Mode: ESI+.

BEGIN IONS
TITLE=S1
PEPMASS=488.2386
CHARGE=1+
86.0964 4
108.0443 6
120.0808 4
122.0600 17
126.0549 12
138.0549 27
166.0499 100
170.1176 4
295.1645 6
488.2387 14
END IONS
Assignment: Fragments with one fitting formula: 138.0549 C7H8NO2+, 126.0549 C6H8NO2+, 122.0600 C7H8NO+, 108.0443 C6H6NO+. Ranked ion formulas (unconfirmed): C25H34N3O7+ (100% of fragment height). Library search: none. RT = 3.2 min

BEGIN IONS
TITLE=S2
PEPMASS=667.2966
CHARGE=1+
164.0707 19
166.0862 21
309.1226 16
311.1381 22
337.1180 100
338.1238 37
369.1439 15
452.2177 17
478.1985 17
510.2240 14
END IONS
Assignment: Ion formula probably C34H43N4O10+. (p = 0.72). RT = 3.2 min

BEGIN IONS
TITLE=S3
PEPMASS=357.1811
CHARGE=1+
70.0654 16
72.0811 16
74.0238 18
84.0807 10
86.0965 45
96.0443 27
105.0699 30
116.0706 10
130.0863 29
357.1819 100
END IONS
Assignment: Fragments with one fitting formula: 130.0863 C6H12NO2+, 105.0699 C8H9+, 96.0443 C5H6NO+, 86.0965 C5H12N+, 74.0238 C2H4NO2+. Ranked ion formulas (unconfirmed): C20H25N2O4+ (100% of fragment height). The first would be C20H24N2O4 as [M+H]+. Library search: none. RT = 3.2 min

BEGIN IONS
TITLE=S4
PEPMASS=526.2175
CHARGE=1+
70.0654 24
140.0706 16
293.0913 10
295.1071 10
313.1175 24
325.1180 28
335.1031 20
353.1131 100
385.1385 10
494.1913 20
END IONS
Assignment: Mass differences fit CH4O to 494.1913. Ion formula probably C27H32N3O8+. (p = 0.53). RT = 3.2 min

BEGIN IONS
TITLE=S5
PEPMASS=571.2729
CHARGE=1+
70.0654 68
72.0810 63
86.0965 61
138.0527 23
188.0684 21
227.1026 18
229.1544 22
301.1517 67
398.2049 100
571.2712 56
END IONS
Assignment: Ion formula probably C27H40N4NaO8+. Another ion of the same compound would help confirm this. (p = 0.70). RT = 3.2 min

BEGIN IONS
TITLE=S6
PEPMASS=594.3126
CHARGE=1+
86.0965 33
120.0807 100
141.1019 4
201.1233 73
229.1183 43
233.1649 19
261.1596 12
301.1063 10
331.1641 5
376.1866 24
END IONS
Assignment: [M+H]+ of C28H43N5O9; a weak lead is CC(C)CC(NC(=O)C(NC(=O)C(N)CCC(=O)O)C(C)C)C(=O)NC(Cc1ccccc1)C(=O)NC(CO)C(=O)O or something close to it. (p = 0.53). RT = 3.2 min

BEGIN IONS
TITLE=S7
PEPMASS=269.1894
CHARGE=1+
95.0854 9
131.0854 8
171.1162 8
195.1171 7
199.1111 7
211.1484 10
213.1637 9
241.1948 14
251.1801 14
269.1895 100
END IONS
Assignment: Mass differences fit H2O to 251.1801, CO to 241.1948. Fragments with one fitting formula: 171.1162 C13H15+, 131.0854 C10H11+, 95.0854 C7H11+. Formula: undetermined. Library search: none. RT = 3.2 min

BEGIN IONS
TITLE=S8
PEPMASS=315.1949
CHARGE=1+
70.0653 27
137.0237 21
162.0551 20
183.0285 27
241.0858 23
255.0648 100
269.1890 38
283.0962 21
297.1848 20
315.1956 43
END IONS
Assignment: Mass differences fit H2O to 297.1848, CH2O2 to 269.1890. Fragments with one fitting formula: 70.0653 C4H8N+. Formula: undetermined. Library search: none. RT = 3.2 min

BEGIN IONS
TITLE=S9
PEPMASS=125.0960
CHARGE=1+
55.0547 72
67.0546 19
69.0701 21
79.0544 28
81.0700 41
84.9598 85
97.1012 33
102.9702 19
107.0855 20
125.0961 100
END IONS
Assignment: Mass differences fit H2O to 107.0855, CO to 97.1012, C2H6O to 79.0544. C8H13O+; most likely C8H12O as [M+H]+. No structure assigned. (p = 0.78). RT = 3.3 min

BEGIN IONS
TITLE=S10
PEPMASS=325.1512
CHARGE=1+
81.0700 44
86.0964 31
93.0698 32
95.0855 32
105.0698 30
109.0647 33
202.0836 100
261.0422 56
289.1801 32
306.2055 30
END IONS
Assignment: Fragments with one fitting formula: 109.0647 C7H9O+, 95.0855 C7H11+, 93.0698 C7H9+, 86.0964 C5H12N+, 81.0700 C6H9+. Formula: undetermined. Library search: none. RT = 3.3 min

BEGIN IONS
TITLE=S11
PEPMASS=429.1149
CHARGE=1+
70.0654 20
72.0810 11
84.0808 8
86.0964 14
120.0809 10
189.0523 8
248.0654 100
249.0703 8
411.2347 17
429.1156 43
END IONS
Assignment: Fragments with one fitting formula: 120.0809 C8H10N+, 86.0964 C5H12N+, 84.0808 C5H10N+, 72.0810 C4H10N+, 70.0654 C4H8N+. Formula: undetermined. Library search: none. RT = 3.3 min

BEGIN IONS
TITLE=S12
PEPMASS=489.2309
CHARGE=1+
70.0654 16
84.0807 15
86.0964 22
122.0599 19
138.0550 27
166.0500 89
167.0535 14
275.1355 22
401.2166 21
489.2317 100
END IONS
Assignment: Fragments with one fitting formula: 138.0550 C7H8NO2+, 122.0599 C7H8NO+, 86.0964 C5H12N+, 84.0807 C5H10N+, 70.0654 C4H8N+. Formula: undetermined. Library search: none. RT = 3.3 min

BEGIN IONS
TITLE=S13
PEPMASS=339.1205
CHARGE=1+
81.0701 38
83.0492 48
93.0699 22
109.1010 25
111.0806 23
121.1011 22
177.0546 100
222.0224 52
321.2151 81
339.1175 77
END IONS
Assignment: Fragments with one fitting formula: 121.1011 C9H13+, 111.0806 C7H11O+, 109.1010 C8H13+, 83.0492 C5H7O+, 81.0701 C6H9+. Formula: undetermined. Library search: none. RT = 3.3 min

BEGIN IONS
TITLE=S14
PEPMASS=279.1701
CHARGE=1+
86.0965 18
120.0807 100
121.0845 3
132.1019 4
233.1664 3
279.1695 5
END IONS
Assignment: [M+H]+ of C15H22N2O3; a weak lead is H-Phe-Leu-OH, CC(C)CC(NC(=O)C(N)Cc1ccccc1)C(=O)O or something close to it. Class: Carboxylic acids and derivatives. (p = 0.55). RT = 3.3 min

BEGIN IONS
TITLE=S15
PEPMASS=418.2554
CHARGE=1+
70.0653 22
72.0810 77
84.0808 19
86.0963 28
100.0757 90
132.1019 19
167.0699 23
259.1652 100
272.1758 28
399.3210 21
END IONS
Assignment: Ion formula probably C22H37NNaO5+. Another ion of the same compound would help confirm this. (p = 0.61). RT = 3.3 min

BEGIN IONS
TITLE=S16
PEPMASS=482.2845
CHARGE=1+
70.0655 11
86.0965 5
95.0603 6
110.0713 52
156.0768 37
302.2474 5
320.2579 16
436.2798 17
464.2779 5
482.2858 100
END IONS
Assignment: Mass differences fit CH2O2 to 436.2798. C24H40N3O7+; most likely C24H39N3O7 as [M+H]+. No structure assigned. Class: Carboxylic acids and derivatives. (p = 0.77). RT = 3.3 min

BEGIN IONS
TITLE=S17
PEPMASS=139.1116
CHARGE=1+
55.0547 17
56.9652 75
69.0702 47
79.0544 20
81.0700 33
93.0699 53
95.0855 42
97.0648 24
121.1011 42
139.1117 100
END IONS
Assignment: Mass differences fit H2O to 121.1011, C3H6 to 97.0648, C2H6O to 93.0699. Ion formula C9H15O+; adduct and structure open. (p = 1.00). RT = 3.3 min.
Candidates, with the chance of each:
- Trans,cis-2,6-Nonadienal, CCC=CCCC=CC=O as [M+H]+, p=10%
- 4-Hydroxynonenal, CCCCCC(O)C=CC=O as [M+H-H2O]+, p=5%
- 2-prop-2-enylcyclohexan-1-one, C=CCC1CCCCC1=O as [M+H]+, p=3%
- none of these, p=82%

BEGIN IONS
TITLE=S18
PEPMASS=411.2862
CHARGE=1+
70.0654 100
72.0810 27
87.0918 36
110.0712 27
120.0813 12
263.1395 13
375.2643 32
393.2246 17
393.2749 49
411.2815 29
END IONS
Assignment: Mass differences fit H2O to 393.2749, 2 H2O to 375.2643. C22H39N2O5+; most likely C22H38N2O5 as [M+H]+. No structure assigned. (p = 0.80). RT = 3.3 min

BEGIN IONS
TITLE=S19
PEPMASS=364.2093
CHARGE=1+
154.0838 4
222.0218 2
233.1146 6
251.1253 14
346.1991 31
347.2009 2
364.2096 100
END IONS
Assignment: Mass differences fit H2O to 346.1991. C18H31NNaO5+; most likely C18H31NO5 as [M+Na]+. No structure assigned. (p = 0.80). RT = 3.3 min

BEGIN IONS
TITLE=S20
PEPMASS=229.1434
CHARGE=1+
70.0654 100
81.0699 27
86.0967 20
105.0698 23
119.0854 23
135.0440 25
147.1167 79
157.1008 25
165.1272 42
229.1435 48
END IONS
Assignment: Mass differences fit CH2O2 + H2O to 165.1272. Fragments with one fitting formula: 165.1272 C11H17O+, 86.0967 C5H12N+, 81.0699 C6H9+, 70.0654 C4H8N+. Formula: undetermined. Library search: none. RT = 3.4 min

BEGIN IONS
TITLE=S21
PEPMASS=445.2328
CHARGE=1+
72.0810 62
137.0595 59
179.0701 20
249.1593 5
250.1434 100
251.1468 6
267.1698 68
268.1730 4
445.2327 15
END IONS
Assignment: [M+H]+ of C24H32N2O6; best candidate, uncertain: JBIR-94, COc1cc(CCC(=O)NCCCCNC(=O)CCc2ccc(O)c(OC)c2)ccc1O. Class: Phenols. (p = 0.70). RT = 3.4 min.
Candidates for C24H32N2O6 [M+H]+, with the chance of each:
- JBIR-94, COc1cc(CCC(=O)NCCCCNC(=O)CCc2ccc(O)c(OC)c2)ccc1O, p=70%
- none of these, p=30%

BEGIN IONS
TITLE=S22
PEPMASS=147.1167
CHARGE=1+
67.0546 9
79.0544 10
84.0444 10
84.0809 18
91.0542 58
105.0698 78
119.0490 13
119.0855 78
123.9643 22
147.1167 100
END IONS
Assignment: Mass differences fit C2H4 to 119.0855, C3H6 to 105.0698, C4H8 to 91.0542, C5H8 to 79.0544. Fragments with one fitting formula: 119.0855 C9H11+, 105.0698 C8H9+, 91.0542 C7H7+, 79.0544 C6H7+, 67.0546 C5H7+. Formula: undetermined. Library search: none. RT = 3.4 min

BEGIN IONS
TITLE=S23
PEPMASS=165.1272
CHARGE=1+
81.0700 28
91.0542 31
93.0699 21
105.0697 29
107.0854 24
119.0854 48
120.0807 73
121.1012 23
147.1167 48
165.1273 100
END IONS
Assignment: Mass differences fit H2O to 147.1167, C2H6O to 119.0854. Fragments with one fitting formula: 147.1167 C11H15+, 120.0807 C8H10N+, 119.0854 C9H11+, 105.0697 C8H9+, 91.0542 C7H7+. Formula: undetermined. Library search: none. RT = 3.4 min

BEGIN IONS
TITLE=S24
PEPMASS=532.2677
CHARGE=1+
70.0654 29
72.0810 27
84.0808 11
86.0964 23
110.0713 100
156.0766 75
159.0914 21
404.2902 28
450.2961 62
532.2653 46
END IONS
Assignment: Fragments with one fitting formula: 156.0766 C6H10N3O2+, 110.0713 C5H8N3+, 86.0964 C5H12N+, 72.0810 C4H10N+, 70.0654 C4H8N+. Ranked ion formulas (unconfirmed): C24H42N3O8S+ (95% of fragment height). The first would be C24H41N3O8S as [M+H]+. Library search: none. RT = 3.4 min

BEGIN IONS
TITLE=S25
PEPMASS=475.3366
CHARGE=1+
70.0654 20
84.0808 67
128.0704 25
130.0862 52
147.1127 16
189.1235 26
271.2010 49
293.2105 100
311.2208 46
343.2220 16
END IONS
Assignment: Ion formula probably C24H47N2O7+. (p = 0.59). RT = 3.4 min

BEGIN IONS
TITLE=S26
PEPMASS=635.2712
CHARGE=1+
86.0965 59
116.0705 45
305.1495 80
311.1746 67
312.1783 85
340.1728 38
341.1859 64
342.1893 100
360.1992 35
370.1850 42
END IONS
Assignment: Fragments with one fitting formula: 116.0705 C5H10NO2+, 86.0965 C5H12N+. Formula: undetermined. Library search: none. RT = 3.4 min

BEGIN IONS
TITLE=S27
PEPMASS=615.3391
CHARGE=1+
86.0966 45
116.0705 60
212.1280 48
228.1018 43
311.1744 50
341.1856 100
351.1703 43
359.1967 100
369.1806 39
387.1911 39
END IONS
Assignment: Fragments with one fitting formula: 116.0705 C5H10NO2+, 86.0966 C5H12N+. Formula: undetermined. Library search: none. RT = 3.4 min

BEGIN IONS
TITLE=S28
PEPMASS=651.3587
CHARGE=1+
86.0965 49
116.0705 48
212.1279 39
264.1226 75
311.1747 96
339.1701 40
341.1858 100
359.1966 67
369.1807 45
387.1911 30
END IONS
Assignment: Ion formula probably C32H51N4O10+. (p = 0.64). RT = 3.4 min

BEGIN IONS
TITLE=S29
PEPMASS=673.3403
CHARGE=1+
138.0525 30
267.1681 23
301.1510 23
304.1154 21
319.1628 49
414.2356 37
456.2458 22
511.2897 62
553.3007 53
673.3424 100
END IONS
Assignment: Mass differences fit C6H10O5 to 511.2897. C32H50N4NaO10+; most likely C32H50N4O10 as [M+Na]+. No structure assigned. (p = 0.88). RT = 3.4 min.
Candidates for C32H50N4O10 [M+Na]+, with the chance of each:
- CC(C)CC(NC(=O)C(Cc1ccccc1)NCC(=O)C(O)C(O)C(O)CO)C(=O)NC(CC(C)C)C(=O)N1CCCC1C(=O)O (in silico), p=6%
- CCC(C)C(NC(=O)C(Cc1ccccc1)NCC(=O)C(O)C(O)C(O)CO)C(=O)NC(CC(C)C)C(=O)N1CCCC1C(=O)O (in silico), p=3%
- CCC(C)C(NC(=O)C(CC(C)C)NC(=O)C(Cc1ccccc1)NCC(=O)C(O)C(O)C(O)CO)C(=O)N1CCCC1C(=O)O (in silico), p=3%
- none of these, p=88%

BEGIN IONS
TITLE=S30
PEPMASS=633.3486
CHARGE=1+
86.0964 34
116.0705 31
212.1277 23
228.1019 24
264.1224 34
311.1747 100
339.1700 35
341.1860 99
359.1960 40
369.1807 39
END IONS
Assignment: Fragments with one fitting formula: 116.0705 C5H10NO2+, 86.0964 C5H12N+. Ranked ion formulas (unconfirmed): C32H49N4O9+ (100% of fragment height). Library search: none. RT = 3.4 min

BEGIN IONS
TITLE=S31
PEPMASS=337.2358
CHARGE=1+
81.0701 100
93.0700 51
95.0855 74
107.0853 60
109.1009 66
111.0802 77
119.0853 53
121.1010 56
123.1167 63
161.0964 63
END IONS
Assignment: Fragments with one fitting formula: 123.1167 C9H15+, 111.0802 C7H11O+, 109.1009 C8H13+, 95.0855 C7H11+, 81.0701 C6H9+. Formula: undetermined. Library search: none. RT = 3.5 min

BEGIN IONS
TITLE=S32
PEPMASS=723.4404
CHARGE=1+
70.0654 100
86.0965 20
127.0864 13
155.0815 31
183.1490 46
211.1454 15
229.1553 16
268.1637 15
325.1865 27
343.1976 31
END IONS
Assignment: Fragments with one fitting formula: 155.0815 C7H11N2O2+, 127.0864 C6H11N2O+, 86.0965 C5H12N+, 70.0654 C4H8N+. Formula: undetermined. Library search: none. RT = 3.5 min

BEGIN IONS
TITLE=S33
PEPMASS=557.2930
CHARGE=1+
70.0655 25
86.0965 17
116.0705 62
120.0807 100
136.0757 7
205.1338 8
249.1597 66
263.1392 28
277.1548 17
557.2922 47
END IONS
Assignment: Ion formula probably C27H42N4NaO7+. Another ion of the same compound would help confirm this. (p = 0.76). RT = 3.5 min

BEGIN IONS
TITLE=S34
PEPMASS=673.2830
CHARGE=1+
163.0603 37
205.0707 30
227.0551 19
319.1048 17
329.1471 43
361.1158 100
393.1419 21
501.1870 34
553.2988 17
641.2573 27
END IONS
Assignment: Mass differences fit CH4O to 641.2573. C34H42N4NaO9+; most likely C34H42N4O9 as [M+Na]+. No structure assigned. (p = 0.78). RT = 3.5 min.
Candidates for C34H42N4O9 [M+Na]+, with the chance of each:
- COC(=O)C1C(=O)c2c([nH]c(CC3NC(=O)C(C)=C3CCO)c2C)C1c1[nH]c(CC2NC(=O)C(CCO)=C2C)c(C)c1CCC(=O)O (in silico), p=10%
- none of these, p=90%

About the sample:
Species: Homo sapiens
Acquired on: Q Exactive
Preparation in this study: Fecal samples resuspended in 5 or 50 percent ACN or MeOH; Q Exactive LC-MS/MS.
Extract: 5% acetonitrile
Material: feces
Study: Fecal characterization test dataset
